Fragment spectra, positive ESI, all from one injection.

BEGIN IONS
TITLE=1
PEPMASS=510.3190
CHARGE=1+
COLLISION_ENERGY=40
510.319 27 C24H49NO8P+ precursor
492.306 7
472.198 6
303.755 15
245.848 5
184.073 100
178.099 5
125.000 20 C2H6O4P+
104.107 57 C5H14NO+
86.096 32 C5H12N+
60.081 10 C3H10N+
END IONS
Tentatively the lipid LPC 16:1;O (C24H48NO8P, [M+H]+). It comes off at 538 s.

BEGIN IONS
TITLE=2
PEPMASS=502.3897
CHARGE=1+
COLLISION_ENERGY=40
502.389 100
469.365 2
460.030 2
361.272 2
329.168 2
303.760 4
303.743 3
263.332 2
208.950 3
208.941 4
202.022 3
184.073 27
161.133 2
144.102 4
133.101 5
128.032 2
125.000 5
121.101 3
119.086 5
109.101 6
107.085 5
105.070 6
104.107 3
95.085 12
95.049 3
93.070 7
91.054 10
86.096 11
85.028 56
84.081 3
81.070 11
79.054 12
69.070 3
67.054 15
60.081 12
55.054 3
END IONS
Candidate ion formulas, none certain: C31H52NO4+ (score 0.60, explains 90%). Under C31H52NO4+: peaks explained: 361.272 C23H37O3+, 144.102 C7H14NO2+, 133.101 C10H13+, 121.101 C9H13+, 119.086 C9H11+, 109.101 C8H13+, 107.085 C8H11+, 105.070 C8H9+, 104.107 C5H14NO+, 95.085 C7H11+, 95.049 C6H7O+, 93.070 C7H9+, 91.054 C7H7+, 86.096 C5H12N+, 85.028 C4H5O2+, 84.081 C5H10N+, 81.070 C6H9+, 79.054 C6H7+, 69.070 C5H9+, 67.054 C5H7+, 60.081 C3H10N+, 55.054 C4H7+. It comes off at 546 s.

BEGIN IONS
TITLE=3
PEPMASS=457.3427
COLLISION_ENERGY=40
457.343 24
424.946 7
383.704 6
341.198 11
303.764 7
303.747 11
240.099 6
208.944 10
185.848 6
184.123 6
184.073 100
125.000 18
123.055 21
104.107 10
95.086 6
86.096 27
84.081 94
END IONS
Low-mass fragments fit 123.055 C6H7N2O+, 104.107 C5H14NO+, 95.086 C7H11+, 86.096 C5H12N+, 84.081 C5H10N+. Possible markers: 84.081 (lysine or pipecolate immonium). It comes off at 547 s.

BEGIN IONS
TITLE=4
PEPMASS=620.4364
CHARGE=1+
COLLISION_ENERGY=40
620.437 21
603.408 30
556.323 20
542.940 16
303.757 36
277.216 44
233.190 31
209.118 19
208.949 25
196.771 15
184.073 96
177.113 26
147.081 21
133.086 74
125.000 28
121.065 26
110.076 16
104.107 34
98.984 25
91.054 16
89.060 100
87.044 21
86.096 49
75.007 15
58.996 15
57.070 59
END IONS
Low-mass fragments fit 133.086 C6H13O3+, 121.065 C8H9O+, 104.107 C5H14NO+, 91.054 C7H7+, 89.060 C4H9O2+, 87.044 C4H7O2+, 86.096 C5H12N+, 57.070 C4H9+. Possible markers: 133.086 (polyethylene glycol unit), 104.107 (choline), 91.054 (benzyl or tropylium). It comes off at 543 s.

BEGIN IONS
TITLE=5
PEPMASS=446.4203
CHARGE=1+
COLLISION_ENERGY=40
446.420 100 C26H56NO4+ precursor
401.265 1
384.412 1
384.383 35 C24H50NO2+
340.357 8 C22H46NO+
322.347 2
303.747 1
296.331 2 C20H42N+
210.827 1
186.083 1
184.073 5
183.042 2
155.011 2
146.118 6 C7H16NO2+
132.102 5 C6H14NO2+
109.101 1
102.091 2 C5H12NO+
98.984 1
96.863 1
88.076 3 C4H10NO+
86.096 4 C5H12N+
84.081 1 C5H10N+
71.086 1
70.065 10 C4H8N+
58.065 1
58.050 1
57.070 2 C4H9+
END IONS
[M+H]+ of C26H55NO4; a weak lead is CCCCCCCCCCCCCCCCCCN(CCOCCO)CCOCCO or something close to it. Class: Organonitrogen compounds. It comes off at 542 s.
Possible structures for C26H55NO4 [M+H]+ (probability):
CCCCCCCCCCCCCCCCCCN(CCOCCO)CCOCCO, p=63%
other, p=37%

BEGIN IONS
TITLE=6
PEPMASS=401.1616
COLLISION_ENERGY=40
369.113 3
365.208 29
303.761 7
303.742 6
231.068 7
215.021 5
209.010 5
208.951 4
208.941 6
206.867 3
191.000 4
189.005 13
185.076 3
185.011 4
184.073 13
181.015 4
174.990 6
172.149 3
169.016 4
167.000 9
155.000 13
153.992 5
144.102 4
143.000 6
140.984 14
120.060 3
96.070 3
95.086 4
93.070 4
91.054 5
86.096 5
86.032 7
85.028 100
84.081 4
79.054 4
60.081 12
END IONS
Low-mass fragments fit 86.096 C5H12N+, 85.028 C4H5O2+, 60.081 C3H10N+. Possible markers: 85.028 (the acylcarnitine marker). The spectrum may be mixed. It comes off at 538 s.

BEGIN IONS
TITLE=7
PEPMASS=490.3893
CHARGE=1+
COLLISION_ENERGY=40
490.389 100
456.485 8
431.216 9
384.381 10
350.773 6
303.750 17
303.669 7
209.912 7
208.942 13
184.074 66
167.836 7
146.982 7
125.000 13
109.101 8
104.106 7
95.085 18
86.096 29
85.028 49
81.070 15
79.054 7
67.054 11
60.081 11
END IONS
Candidate ion formulas, none certain: C30H52NO4+ (score 0.64, explains 59%). The first would be C30H51NO4 as [M+H]+. Under C30H52NO4+: fragment formulas: 109.101 C8H13+, 104.106 C5H14NO+, 95.085 C7H11+, 86.096 C5H12N+, 85.028 C4H5O2+, 81.070 C6H9+, 79.054 C6H7+, 67.054 C5H7+, 60.081 C3H10N+. The spectrum may be mixed. It comes off at 545 s.

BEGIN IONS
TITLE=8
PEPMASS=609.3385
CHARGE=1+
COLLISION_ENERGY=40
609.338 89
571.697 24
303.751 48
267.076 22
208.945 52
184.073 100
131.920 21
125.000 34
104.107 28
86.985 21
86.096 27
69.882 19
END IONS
Low-mass fragments fit 104.107 C5H14NO+, 86.096 C5H12N+. Possible markers: 104.107 (choline). It comes off at 538 s.

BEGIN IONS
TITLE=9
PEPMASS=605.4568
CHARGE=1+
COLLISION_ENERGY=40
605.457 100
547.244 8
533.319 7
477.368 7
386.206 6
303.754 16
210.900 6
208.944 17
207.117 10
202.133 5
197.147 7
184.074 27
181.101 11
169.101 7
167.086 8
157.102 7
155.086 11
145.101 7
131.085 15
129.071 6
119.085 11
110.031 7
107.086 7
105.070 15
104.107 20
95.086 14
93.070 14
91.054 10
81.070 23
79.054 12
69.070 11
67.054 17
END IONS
Low-mass fragments fit 169.101 C13H13+, 155.086 C12H11+, 145.101 C11H13+, 131.085 C10H11+, 129.071 C10H9+, 119.085 C9H11+, 107.086 C8H11+, 105.070 C8H9+, 104.107 C5H14NO+, 95.086 C7H11+, 93.070 C7H9+, 91.054 C7H7+, 81.070 C6H9+, 79.054 C6H7+, 69.070 C5H9+, 67.054 C5H7+. Possible markers: 104.107 (choline), 91.054 (benzyl or tropylium). It comes off at 542 s.

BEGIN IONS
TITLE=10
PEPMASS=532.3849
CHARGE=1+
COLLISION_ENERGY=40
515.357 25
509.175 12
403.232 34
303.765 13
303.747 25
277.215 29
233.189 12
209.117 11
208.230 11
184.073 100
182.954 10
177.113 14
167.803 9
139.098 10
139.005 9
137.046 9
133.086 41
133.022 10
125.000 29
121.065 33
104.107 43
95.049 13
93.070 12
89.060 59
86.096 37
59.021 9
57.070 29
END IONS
Low-mass fragments fit 139.098 C6H11N4+, 137.046 C5H5N4O+, 133.086 C6H13O3+, 121.065 C8H9O+, 104.107 C5H14NO+, 95.049 C6H7O+, 93.070 C7H9+, 89.060 C4H9O2+, 86.096 C5H12N+, 57.070 C4H9+. Possible markers: 133.086 (polyethylene glycol unit), 104.107 (choline), 89.060 (polyethylene glycol unit). It comes off at 543 s.

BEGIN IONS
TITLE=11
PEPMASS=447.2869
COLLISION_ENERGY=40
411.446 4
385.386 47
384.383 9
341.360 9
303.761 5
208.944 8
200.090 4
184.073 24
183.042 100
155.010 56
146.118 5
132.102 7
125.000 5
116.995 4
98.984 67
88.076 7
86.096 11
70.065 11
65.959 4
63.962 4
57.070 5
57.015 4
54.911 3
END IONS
Low-mass fragments fit 146.118 C7H16NO2+, 132.102 C6H14NO2+, 88.076 C4H10NO+, 86.096 C5H12N+, 70.065 C4H8N+. The spectrum may be mixed. It comes off at 543 s.

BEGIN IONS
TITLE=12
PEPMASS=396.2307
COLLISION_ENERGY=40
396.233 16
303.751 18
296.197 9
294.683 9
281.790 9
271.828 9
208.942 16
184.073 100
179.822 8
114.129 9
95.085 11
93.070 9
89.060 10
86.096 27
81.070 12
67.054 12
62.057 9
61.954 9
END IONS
Low-mass fragments fit 95.085 C7H11+, 93.070 C7H9+, 89.060 C4H9O2+, 86.096 C5H12N+, 81.070 C6H9+, 67.054 C5H7+. The spectrum may be mixed. It comes off at 537 s.

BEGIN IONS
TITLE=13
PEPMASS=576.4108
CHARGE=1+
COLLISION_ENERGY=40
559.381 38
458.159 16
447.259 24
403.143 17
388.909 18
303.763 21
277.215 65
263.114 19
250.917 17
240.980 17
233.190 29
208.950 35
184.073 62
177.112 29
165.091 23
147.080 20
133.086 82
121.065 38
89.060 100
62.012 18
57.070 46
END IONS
Low-mass fragments fit 133.086 C6H13O3+, 121.065 C8H9O+, 89.060 C4H9O2+, 57.070 C4H9+. Possible markers: 133.086 (polyethylene glycol unit), 89.060 (polyethylene glycol unit). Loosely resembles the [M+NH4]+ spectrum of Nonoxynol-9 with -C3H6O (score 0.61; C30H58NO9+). It comes off at 543 s.

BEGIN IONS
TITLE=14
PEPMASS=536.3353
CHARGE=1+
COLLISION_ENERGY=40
536.335 28 C26H51NO8P+ precursor
303.760 6
303.743 5
286.883 4
208.946 5
184.073 100
157.826 4
130.923 3
125.000 23 C2H6O4P+
104.107 62 C5H14NO+
86.096 38 C5H12N+
79.937 3
71.073 5
61.042 3
60.081 5 C3H10N+
56.951 3
END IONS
Tentatively the lipid LPC 18:2;O (C26H50NO8P, [M+H]+). It comes off at 541 s.

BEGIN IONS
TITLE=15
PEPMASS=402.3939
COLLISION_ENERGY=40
402.393 100 C24H52NO3+ precursor
384.383 2 C24H50NO2+
340.357 31 C22H46NO+
296.330 1
191.001 1
185.081 1
184.073 2
142.980 1
132.102 1
129.018 2
102.091 7 C5H12NO+
88.076 12 C4H10NO+
85.101 1
71.086 1 C5H11+
70.065 8 C4H8N+
58.065 1
57.070 3 C4H9+
END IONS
[M+H]+ of C24H51NO3; a weak lead is 2-[2-(2-hydroxyethoxy)ethyl-octadecylamino]ethanol, CCCCCCCCCCCCCCCCCCN(CCO)CCOCCO or something close to it. Class: Organonitrogen compounds. It comes off at 541 s.
Possible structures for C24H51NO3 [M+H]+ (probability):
2-[2-(2-hydroxyethoxy)ethyl-octadecylamino]ethanol, CCCCCCCCCCCCCCCCCCN(CCO)CCOCCO, p=64%
other, p=36%

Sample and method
Source: Homo sapiens
MS platform: Thermo Q Exactive HF-X Orbitrap
Treatment: beta-glucan
Material: monocytes (cultured cells)
Method: reversed phase C18, positive mode
Run details: sample source: Cultured cells; chromatography: Reversed phase; ACQUITY UPLC BEH C18 (100 x 2.1mm,1.7um)
Project: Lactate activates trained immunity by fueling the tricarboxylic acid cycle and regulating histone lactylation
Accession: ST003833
